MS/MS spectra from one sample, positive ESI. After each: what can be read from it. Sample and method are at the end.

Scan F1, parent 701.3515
[88.076, 6];[109.063, 3] = C7H9O+;[229.789, 3];[231.100, 9];[237.084, 7];[325.139, 8] = C18H22NaO4+;[365.205, 4];[369.130, 5] = C19H22NaO6+;[387.146, 9];[469.183, 4] = C24H30NaO8+;[528.379, 7];[541.276, 16];[601.296, 5];[641.330, 25];[642.331, 7];[660.288, 24];[683.451, 4];[701.349, 100] = C36H54NaO12+ precursor
Interpretation: Ion formula probably C36H54NaO12+. tR 4.9 min.

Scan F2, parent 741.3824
[189.017, 12];[204.040, 13] = C9H9NaO4+•;[205.195, 4] = C15H25+;[248.029, 64] = C10H9NaO6+•;[249.036, 17] = C10H10NaO6+;[325.238, 19] = C19H33O4+;[341.136, 28];[347.220, 5];[365.228, 5] = C19H34NaO5+;[385.126, 80];[417.151, 4];[473.287, 18];[571.246, 7] = C29H40NaO10+ (loss of C10H18O2);[572.258, 36];[573.267, 17];[665.367, 21];[709.356, 100] = C38H54NaO11+ (loss of CH4O);[710.353, 5]
Interpretation: Ion formula probably C39H58NaO12+. tR 4.9 min.

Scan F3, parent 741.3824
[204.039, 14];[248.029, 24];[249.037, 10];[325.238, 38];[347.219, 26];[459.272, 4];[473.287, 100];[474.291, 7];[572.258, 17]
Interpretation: Ranked ion formulas (unconfirmed): C34H62O15P+ 0.53. Top candidate: [M+H]+ of C34H61O15P. Under C34H62O15P+: main product ions: 473.287 C21H46O9P+, 459.272 C20H44O9P+, 347.219 C21H31O4+, 325.238 C19H33O4+. tR 4.9 min.

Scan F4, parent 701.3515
[83.048, 2];[88.075, 2];[203.109, 2];[213.091, 3] = C14H13O2+;[237.089, 2];[265.120, 2];[277.104, 2];[325.235, 3];[347.151, 3];[369.134, 4];[387.142, 7];[469.184, 4] = C24H30NaO8+;[541.278, 11];[601.300, 7];[641.330, 22];[642.328, 2];[660.286, 3];[701.352, 100] = C36H54NaO12+ precursor
Interpretation: Ion C36H54NaO12+, likely [M+Na]+ of C36H54O12; structure open. tR 4.9 min.
Possible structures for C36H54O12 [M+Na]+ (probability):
  CC=C(C)C(=O)OC1C(C)=C2C(C1OC(=O)CCCCCCCCC)C(C)(OC(C)=O)CC(OC(=O)CCC)C1(O)C2OC(=O)C1(C)O (in silico) (0.11)
  CC=C(C)C(=O)OC1C(C)=C2C(C1OC(=O)CCCCCCC)C(C)(OC(=O)CCC)CC(OC(=O)CCC)C1(O)C2OC(=O)C1(C)O (0.09)
  CC=C(C)C(=O)OC1C(C)=C2C(C1OC(=O)CCCCC(C)CC)C(C)(OC(C)=O)CC(OC(=O)C(C)CC)C1(O)C2OC(=O)C1(C)O (0.06)
  not listed (0.74)

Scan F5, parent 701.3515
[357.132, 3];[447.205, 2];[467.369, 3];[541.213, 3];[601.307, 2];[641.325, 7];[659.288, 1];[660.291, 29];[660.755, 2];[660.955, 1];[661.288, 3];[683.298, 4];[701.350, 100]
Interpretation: Ion formula probably C36H54NaO12+. tR 4.9 min.

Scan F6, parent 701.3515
[43.054, 49] = C3H7+;[71.084, 22] = C5H11+;[83.049, 39] = C5H7O+;[95.085, 35] = C7H11+;[174.030, 25] = C10H6O3+•;[189.088, 39] = C10H14NaO2+;[197.096, 24] = C14H13O+;[207.101, 22] = C12H15O3+;[231.101, 34] = C14H15O3+;[277.106, 32] = C15H17O5+;[281.074, 24];[282.123, 24];[326.238, 22];[369.129, 22];[371.217, 19] = C21H32NaO4+;[373.236, 19];[659.283, 22];[660.288, 100]
Interpretation: Ion formula probably C36H54NaO12+. This scan alone may not settle the call. tR 4.9 min.

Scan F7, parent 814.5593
[184.072, 100] = C5H15NO4P+;[780.554, 19];[796.549, 23] = C44H79NO9P+ (loss of H2O);[814.560, 40] = C44H81NO10P+ precursor
Interpretation: Ion formula probably C44H81NO10P+. tR 5.0 min.

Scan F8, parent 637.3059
[57.068, 58];[159.114, 25];[184.070, 17];[255.103, 16];[301.170, 14];[331.188, 35];[337.025, 55];[337.210, 12];[379.189, 34];[393.088, 79] = C10H18N4NaO11+;[394.083, 34] = C9H17N5NaO11+;[442.265, 27];[469.115, 22] = C11H22N6NaO13+ (loss of C12H24);[492.245, 24];[525.176, 100] = C15H30N6NaO13+ (loss of C8H16);[550.256, 17];[581.244, 77];[637.297, 27] = C23H46N6NaO13+ precursor
Interpretation: Ion formula probably C23H46N6NaO13+. This scan alone may not settle the call. tR 5.0 min.
Possible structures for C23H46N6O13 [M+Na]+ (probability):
  Neomycin, NCC1OC(OC2C(CO)OC(OC3C(O)C(N)CC(N)C3OC3OC(CN)C(O)C(O)C3N)C2O)C(N)C(O)C1O (0.19)
  not listed (0.81)

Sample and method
Organism or sample type: Thapsia garganica
Preparation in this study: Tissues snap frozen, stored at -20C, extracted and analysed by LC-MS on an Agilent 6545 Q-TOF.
Title: Thapsia Chemical Defense
Repository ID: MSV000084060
